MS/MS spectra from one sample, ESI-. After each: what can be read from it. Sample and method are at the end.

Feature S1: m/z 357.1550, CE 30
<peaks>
	(59.0139,100) C2H3O2-
	(87.0086,38) C3H3O3-
	(143.0723,34) C7H11O3-
	(125.8807,27)
	(100.0869,25)
	(50.0197,25)
	(241.0712,24) C11H13O6-
</peaks>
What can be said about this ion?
Composition C17H25O8-; not identified further. A better scan would help confirm this. The spectrum may be mixed. RT 4.0 min.

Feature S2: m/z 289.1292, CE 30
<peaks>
	(59.0138,100) C2H3O2-
	(289.1287,21) C13H21O7- (precursor)
	(66.0573,10)
	(116.0472,10)
	(60.0173,9)
	(204.9749,9)
	(96.9691,9)
</peaks>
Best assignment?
Composition C13H21O7-; not identified further. A better scan would help confirm this. The spectrum may be mixed. RT 4.1 min.

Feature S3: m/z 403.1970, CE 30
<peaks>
	(59.0137,100) C2H3O2-
	(113.0609,27) C6H9O2-
	(342.3011,23)
	(343.3031,22)
	(391.7484,17)
	(144.9479,15)
</peaks>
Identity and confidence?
Composition C19H31O9-; not identified further. A better scan would help confirm this. The spectrum may be mixed. RT 4.0 min.

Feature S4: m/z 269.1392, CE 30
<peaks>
	(72.9933,100) C2HO3-
	(155.8884,90)
</peaks>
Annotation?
Tentative composition C14H21O5-. The spectrum may be mixed. RT 4.0 min.

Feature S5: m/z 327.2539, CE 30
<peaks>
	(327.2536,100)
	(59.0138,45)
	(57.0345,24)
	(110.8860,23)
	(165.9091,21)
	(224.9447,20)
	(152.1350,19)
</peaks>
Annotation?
Composition C19H35O4-; not identified further. A better scan would help confirm this. The spectrum may be mixed. RT 4.0 min.

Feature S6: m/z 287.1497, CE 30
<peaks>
	(59.0138,100) C2H3O2-
	(227.9732,11)
	(203.9737,8)
	(233.1605,5)
	(87.0088,5) C3H3O3-
	(72.0134,5)
	(52.9621,5)
</peaks>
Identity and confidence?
Tentative composition C14H23O6-. The spectrum may be mixed. RT 4.0 min.

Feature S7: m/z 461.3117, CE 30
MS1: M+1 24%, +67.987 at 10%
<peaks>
	(59.0139,100) C2H3O2-
	(255.2332,51) C16H31O2-
	(163.0617,13) C6H11O5-
	(57.0342,8) C3H5O-
	(113.0613,7) C6H9O2-
	(239.2537,6)
</peaks>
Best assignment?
Likely formula C22H42O6 ([M+CH3COO]-, ion C24H45O8-). Another ion of the same compound would help confirm this. RT 4.1 min.

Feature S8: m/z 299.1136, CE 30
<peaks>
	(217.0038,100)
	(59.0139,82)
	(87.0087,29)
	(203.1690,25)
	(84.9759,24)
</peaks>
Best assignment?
Tentative composition C14H19O7-. A better scan would help confirm this. The spectrum may be mixed. RT 4.1 min.

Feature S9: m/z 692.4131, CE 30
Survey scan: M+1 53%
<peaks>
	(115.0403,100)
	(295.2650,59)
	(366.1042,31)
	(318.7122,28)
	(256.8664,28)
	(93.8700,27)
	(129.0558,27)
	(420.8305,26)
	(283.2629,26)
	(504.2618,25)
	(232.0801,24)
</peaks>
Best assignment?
Not annotated. RT 4.1 min.

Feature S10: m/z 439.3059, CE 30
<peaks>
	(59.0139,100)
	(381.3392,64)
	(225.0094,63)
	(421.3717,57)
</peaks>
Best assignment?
Tentative composition C25H43O6-. A better scan would help confirm this. The spectrum may be mixed. RT 4.1 min.

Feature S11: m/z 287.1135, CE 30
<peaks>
	(59.0138,100) C2H3O2-
	(287.1151,20) C13H19O7- (precursor)
	(227.9737,18)
	(87.0086,11) C3H3O3-
	(51.9562,9)
	(62.0452,8)
	(90.0455,8)
	(80.8885,8)
	(63.9782,8)
</peaks>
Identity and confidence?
Composition C13H19O7-; not identified further. A better scan would help confirm this. The spectrum may be mixed. RT 4.1 min.

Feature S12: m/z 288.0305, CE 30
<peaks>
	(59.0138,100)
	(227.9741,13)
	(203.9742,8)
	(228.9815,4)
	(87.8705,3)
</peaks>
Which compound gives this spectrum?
Formula candidates: C11H12Cl2N3O2- (score 0.53, explains 91%). The first would be C11H13Cl2N3O2 as [M-H]-. Under C11H12Cl2N3O2-: peaks explained: 227.9741 C8H4Cl2N3O-, 203.9742 C6H4Cl2N3O-, 59.0138 C2H3O2-. The spectrum may be mixed. RT 4.0 min.

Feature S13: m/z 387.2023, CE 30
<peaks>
	(59.0137,100) C2H3O2-
	(387.2010,40) C19H31O8- (precursor)
	(141.0168,38)
	(97.0664,28) C6H9O-
</peaks>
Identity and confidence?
Tentative composition C19H31O8-. A better scan would help confirm this. The spectrum may be mixed. RT 4.1 min.

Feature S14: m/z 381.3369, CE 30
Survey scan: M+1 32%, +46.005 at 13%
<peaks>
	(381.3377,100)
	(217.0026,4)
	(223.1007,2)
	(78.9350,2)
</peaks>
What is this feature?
Composition C24H45O3-; not identified further. A better scan would help confirm this. RT 4.1 min.

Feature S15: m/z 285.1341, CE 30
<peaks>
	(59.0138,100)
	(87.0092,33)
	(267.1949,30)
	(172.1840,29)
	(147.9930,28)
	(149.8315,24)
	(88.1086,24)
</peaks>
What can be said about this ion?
Tentative composition C14H21O6-. The spectrum may be mixed. RT 4.0 min.

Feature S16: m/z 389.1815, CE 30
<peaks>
	(59.0138,100) C2H3O2-
	(87.0090,7) C3H3O3-
	(245.8500,6)
	(252.9026,5)
	(314.1296,5)
	(145.9923,4)
</peaks>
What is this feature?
Tentative composition C18H29O9-. The spectrum may be mixed. RT 4.1 min.

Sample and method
Organism: Caenorhabditis elegans
MS platform: Thermo Orbitrap ID-X Tribrid
Run details: medium: NGM plates with OP50, 51 mM NaCl; time: day 1 adult; material: whole worms (day 1 adults); genotype: osm-8(dr170) mutant; method: negative mode lipidomics, C18; chromatography: Reversed phase; Thermo Accucore Vanquish C18+ UHPLC (100 x 2.1mm, 1.5um)
Project: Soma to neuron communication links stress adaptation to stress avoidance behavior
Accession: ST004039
